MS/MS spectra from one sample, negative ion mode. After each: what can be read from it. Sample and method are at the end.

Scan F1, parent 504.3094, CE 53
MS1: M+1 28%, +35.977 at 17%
50-100%: m/z 504.3098 [C25H47NO7P- precursor] / 78.9594 [O3P-]
15-50%: m/z 279.2326
Best ion formula, uncertain: C25H47NO7P-. It comes off at 552 s.
Candidates for C25H48NO7P [M-H]-, with the chance of each: CCCCCC=CCC=CCCCCCCCC(=O)OCC(O)COP(=O)(O)OCCN(C)C (in silico): 15% | not listed: 85%

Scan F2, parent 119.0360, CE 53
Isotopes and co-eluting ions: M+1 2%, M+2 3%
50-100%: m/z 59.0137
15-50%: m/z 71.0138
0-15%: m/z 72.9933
Best ion formula, uncertain: C5H3N4-. Another ion of the same compound would help confirm this. Some main peaks are unassigned, so the spectrum may be mixed. It comes off at 568 s.

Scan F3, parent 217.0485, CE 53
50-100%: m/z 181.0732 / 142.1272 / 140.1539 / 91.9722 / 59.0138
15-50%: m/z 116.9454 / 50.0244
Best ion formula, uncertain: C6H14ClO6-. This scan alone may not settle the call. The spectrum may be mixed. It comes off at 561 s.

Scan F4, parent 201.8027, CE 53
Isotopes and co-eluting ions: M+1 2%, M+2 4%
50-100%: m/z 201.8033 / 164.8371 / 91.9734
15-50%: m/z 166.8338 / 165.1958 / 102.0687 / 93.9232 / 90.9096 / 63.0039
Likely inorganic or metal-containing ion. This scan alone may not settle the call. It comes off at 562 s.

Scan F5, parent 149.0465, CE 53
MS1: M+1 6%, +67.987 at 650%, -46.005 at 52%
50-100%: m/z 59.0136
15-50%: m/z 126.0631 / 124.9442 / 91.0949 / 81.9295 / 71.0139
Best ion formula, uncertain: C6H5N4O-. This scan alone may not settle the call. It comes off at 572 s.

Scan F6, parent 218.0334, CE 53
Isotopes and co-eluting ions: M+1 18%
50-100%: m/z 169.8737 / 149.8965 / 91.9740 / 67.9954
Likely inorganic or metal-containing ion. It comes off at 562 s.

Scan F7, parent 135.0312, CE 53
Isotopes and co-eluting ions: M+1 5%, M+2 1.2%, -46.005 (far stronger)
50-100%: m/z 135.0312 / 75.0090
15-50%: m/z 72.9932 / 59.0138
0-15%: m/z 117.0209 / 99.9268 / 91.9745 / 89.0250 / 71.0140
Unknown. It comes off at 558 s.

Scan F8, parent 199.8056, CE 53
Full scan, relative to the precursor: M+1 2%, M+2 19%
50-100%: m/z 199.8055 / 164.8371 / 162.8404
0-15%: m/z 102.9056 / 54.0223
Likely inorganic or metal-containing ion. This scan alone may not settle the call. It comes off at 558 s.

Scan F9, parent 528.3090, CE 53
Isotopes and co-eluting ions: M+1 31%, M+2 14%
50-100%: m/z 528.3094 [C27H47NO7P- precursor] / 78.9593 [O3P-]
0-15%: m/z 303.2336 [C20H31O2-] / 91.9759
Ion C27H47NO7P-, likely [M-H]- of C27H48NO7P; structure open. It comes off at 548 s.

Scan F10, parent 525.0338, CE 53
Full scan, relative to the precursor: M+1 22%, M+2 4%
50-100%: m/z 269.0457 [C15H9O5-]
15-50%: m/z 525.0345 [C21H17O14S- precursor]
0-15%: m/z 135.0464 [C8H7O2-] / 133.0310 / 132.0230 / 119.0513 [C8H7O-] / 117.0360 / 91.0197 / 65.0031 [C4HO-] / 63.0238 [C5H3-]
Best ion formula, uncertain: C21H17O14S-. It comes off at 578 s.
Candidates for C21H18O14S [M-H]-, with the chance of each: O=C(O)C1OC(Oc2cc(O)c3c(=O)c(-c4ccc(OS(=O)(=O)O)cc4)coc3c2)C(O)C(O)C1O: 8% | O=C(O)C1OC(Oc2cc(O)c3c(=O)cc(-c4ccc(OS(=O)(=O)O)cc4)oc3c2)C(O)C(O)C1O: 5% | O=C(O)C1OC(Oc2ccc(-c3coc4cc(OS(=O)(=O)O)cc(O)c4c3=O)cc2)C(O)C(O)C1O: 3% | not listed: 84%

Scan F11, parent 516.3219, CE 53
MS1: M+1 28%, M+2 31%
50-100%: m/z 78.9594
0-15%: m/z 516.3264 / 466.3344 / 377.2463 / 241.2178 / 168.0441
Candidate ion formulas, none certain: C24H52ClNO6P- (score 0.41, explains 83%). It comes off at 565 s.

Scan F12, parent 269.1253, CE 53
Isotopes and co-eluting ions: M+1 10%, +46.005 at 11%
50-100%: m/z 269.1255 [C11H17N4O4- precursor] / 112.0530
15-50%: m/z 183.1252 [C8H15N4O- (C3H2O3 lost)] / 67.0302 [C3H3N2-]
0-15%: m/z 251.1156 [C11H15N4O3- (H2O lost)] / 227.1162 [C9H15N4O3- (C2H2O lost)] / 209.1054 [C9H13N4O2- (C2H4O2 lost)] / 112.0891 [C5H10N3-] / 96.0211 [C3H2N3O-] / 58.0297 [C2H4NO-]
Ion C11H17N4O4-, likely [M-H]- of C11H18N4O4; structure open. Class: Carboxylic acids and derivatives. It comes off at 565 s.
Candidates for C11H18N4O4 [M-H]-, with the chance of each: CC(=O)NC(CCCN=C1NC(=O)C(C)N1)C(=O)O (in silico): 20% | not listed: 80%

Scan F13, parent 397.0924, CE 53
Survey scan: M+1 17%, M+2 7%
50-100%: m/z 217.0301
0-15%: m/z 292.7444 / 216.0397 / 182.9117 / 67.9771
Best ion formula, uncertain: C21H17O8-. It comes off at 571 s.

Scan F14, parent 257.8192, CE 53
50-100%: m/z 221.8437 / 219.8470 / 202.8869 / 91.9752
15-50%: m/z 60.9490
Likely inorganic or metal-containing ion. It comes off at 565 s.

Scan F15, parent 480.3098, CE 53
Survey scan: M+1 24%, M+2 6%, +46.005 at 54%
50-100%: m/z 480.3098 [C23H47NO7P- precursor] / 255.2331 [C16H31O2-] / 78.9594 [O3P-]
0-15%: m/z 168.0440 [C4H11NO4P-] / 91.9727
Ion C23H47NO7P-, likely [M-H]- of C23H48NO7P; structure open. Class: Glycerophospholipids. It comes off at 549 s.
Candidates for C23H48NO7P [M-H]-, with the chance of each: CCCCCCCCCCCCCCCC(=O)OCC(O)COP(=O)(O)OCCN(C)C: 30% | not listed: 70%

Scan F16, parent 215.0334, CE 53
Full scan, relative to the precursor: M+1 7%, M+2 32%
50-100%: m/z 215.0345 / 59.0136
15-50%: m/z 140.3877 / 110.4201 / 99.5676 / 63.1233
Best ion formula, uncertain: C7H8ClN4O2-. Another ion of the same compound would help confirm this. Some main peaks are unassigned, so the spectrum may be mixed. It comes off at 561 s.

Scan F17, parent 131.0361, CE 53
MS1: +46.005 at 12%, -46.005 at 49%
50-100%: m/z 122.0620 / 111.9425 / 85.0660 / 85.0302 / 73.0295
Best ion formula, uncertain: C6H3N4-. Some main peaks are unassigned, so the spectrum may be mixed. It comes off at 571 s.

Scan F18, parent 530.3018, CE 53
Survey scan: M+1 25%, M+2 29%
50-100%: m/z 481.3136 / 256.2368 / 78.9594
15-50%: m/z 255.2334 [C16H31O2-]
0-15%: m/z 168.0448
Tentatively the lipid LPC 16:0 (C24H50NO7P, [M+Cl]-). It comes off at 555 s.

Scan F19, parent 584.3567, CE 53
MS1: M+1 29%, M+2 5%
50-100%: m/z 584.3594 [C27H55NO10P- precursor] / 89.0252 [C3H5O3-]
15-50%: m/z 91.9755
0-15%: m/z 255.2349 / 160.8379 / 143.9713 / 78.9595 [O3P-]
Best ion formula, uncertain: C27H55NO10P-. Another ion of the same compound would help confirm this. It comes off at 555 s.

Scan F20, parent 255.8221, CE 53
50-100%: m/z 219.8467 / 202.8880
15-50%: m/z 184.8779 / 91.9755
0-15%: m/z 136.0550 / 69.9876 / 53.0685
Likely inorganic or metal-containing ion. It comes off at 565 s.

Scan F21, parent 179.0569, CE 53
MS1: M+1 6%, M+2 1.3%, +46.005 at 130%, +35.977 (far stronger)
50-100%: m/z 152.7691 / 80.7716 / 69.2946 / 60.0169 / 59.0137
Best ion formula, uncertain: C7H7N4O2-. This scan alone may not settle the call. Some main peaks are unassigned, so the spectrum may be mixed. It comes off at 571 s.

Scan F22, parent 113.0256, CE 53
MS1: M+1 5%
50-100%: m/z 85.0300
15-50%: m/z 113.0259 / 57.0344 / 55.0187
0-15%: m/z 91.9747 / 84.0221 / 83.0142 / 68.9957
Precursor loses CO to 85.0300. It comes off at 568 s.

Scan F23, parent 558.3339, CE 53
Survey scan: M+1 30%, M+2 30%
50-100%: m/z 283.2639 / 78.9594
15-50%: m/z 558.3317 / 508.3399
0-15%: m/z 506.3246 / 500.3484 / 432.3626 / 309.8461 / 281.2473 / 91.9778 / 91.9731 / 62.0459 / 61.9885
Tentatively the lipid LPC 18:0 (C26H54NO7P, [M+Cl]-). It comes off at 552 s.

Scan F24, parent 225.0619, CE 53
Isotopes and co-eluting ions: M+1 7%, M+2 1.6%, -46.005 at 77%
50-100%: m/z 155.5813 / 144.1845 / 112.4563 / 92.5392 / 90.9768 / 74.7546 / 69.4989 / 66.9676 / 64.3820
Best ion formula, uncertain: C8H9N4O4-. Another ion of the same compound would help confirm this. Some main peaks are unassigned, so the spectrum may be mixed. It comes off at 571 s.

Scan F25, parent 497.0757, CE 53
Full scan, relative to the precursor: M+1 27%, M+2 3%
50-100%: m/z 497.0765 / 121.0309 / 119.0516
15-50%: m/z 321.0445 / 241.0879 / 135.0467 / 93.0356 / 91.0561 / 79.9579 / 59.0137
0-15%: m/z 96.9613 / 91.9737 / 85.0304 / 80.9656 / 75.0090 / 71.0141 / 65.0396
Precursor loses C6H8O6 to 321.0445. Candidate ion formulas, none certain: C28H15F2N2O3S- (score 0.37, explains 92%). It comes off at 565 s.

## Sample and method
Source: Rattus norvegicus
Mass spectrometer: Thermo Q Exactive Orbitrap
Treatment: vehicle (saline)
Health: control (group housed)
Material: serum
Time: 3 weeks treatment
Sample: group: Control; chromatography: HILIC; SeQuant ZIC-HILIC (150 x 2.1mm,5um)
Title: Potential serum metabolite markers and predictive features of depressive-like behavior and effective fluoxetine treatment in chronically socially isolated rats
